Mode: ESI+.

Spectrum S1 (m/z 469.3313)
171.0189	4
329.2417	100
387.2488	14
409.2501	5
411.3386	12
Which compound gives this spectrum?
Tentative composition C28H46NaO4+. This scan alone may not settle the call. Much of the strong signal is not assigned to this ion. RT 1859 s.

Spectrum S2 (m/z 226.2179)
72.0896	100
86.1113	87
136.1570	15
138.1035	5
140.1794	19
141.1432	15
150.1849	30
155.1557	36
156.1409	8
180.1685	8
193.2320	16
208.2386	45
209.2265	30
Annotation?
Tentative composition C14H28NO+. This scan alone may not settle the call. Much of the strong signal is not assigned to this ion. RT 1859 s.

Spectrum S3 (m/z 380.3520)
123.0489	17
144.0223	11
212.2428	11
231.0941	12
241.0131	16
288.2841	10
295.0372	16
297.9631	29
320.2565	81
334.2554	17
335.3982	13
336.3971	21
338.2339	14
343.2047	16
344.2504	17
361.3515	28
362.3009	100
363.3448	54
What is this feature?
Tentative composition C22H47NNaO2+. Another ion of the same compound would help confirm this. RT 1860 s.

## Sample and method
Organism or sample type: Homo sapiens
MS platform: LTQ Orbitrap Velos
Preparation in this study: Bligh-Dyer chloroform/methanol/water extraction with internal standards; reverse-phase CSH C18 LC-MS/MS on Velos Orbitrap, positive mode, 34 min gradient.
Strain: HEK293T
Treatment: viral protein NSP2 plasmid
Time: 48 h
Material: cells
Dataset: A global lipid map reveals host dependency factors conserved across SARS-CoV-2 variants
